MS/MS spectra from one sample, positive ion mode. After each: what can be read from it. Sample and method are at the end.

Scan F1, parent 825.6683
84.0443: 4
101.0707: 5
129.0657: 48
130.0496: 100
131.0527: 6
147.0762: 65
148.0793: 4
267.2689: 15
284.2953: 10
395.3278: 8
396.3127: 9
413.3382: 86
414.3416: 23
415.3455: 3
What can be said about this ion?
Likely N-Stearoyl glutamine, CCCCCCCCCCCCCCCCCC(=O)NC(CCC(N)=O)C(=O)O or a close isomer (C23H44N2O4, [2M+H]+). Class: Carboxylic acids and derivatives. This ion alone may not settle the call. RT 8.1 min.
Annotated peaks: 101.0707: C4H9N2O+ | 129.0657: C5H9N2O2+ | 130.0496: C5H8NO3+ | 147.0762: C5H11N2O3+ | 413.3382: C26H43N3O+•

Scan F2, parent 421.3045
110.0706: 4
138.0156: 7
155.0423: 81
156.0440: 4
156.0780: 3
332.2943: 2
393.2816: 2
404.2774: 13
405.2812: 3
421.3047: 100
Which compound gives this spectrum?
Likely 4-amino-2-(octadecanoylamino)-4-oxobutanoic acid, CCCCCCCCCCCCCCCCCC(=O)NC(CC(N)=O)C(=O)O or a close isomer (C22H42N2O4, [M+Na]+). Class: Carboxylic acids and derivatives. RT 8.1 min.
Structure candidates for C22H42N2O4 [M+Na]+, most likely first: 4-amino-2-(octadecanoylamino)-4-oxobutanoic acid, CCCCCCCCCCCCCCCCCC(=O)NC(CC(N)=O)C(=O)O 75% | something else 25%
Annotated peaks: 138.0156: C4H5NNaO3+ | 155.0423: C4H8N2NaO3+ | 404.2774: C22H39NNaO4+ | 421.3047: C22H42N2NaO4+ precursor

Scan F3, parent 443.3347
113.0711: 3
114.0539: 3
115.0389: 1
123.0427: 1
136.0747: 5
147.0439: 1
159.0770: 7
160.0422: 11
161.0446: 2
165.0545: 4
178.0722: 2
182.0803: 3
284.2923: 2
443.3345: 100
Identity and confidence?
By mass alone: 115.0389 C5H7O3+, 113.0711 C5H9N2O+. RT 8.2 min.

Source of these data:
MS platform: maXis
Study design: Crude synthetic mixtures of N-acyl amides, made with fatty acids of different chain lengths and unsaturation, were analysed by LC-MS/MS. The spectra serve as reference standards for reverse metabolomics searches of public datasets. There is no biological comparison.
Preparation in this study: Fatty acids chemically coupled to amines; crude mixtures analysed by LC-MS/MS on a Bruker maXis Q-ToF in positive mode, Kinetex polar C18 column, water/acetonitrile with 0.1% formic acid gradient.
Run type: standard
Material: synthetic N-acyl amide mixture from C18:0 fatty acid
Method: LC-MS/MS positive mode, maXis Q-ToF
Title: Synthetic mixtures of acyl amides
MassIVE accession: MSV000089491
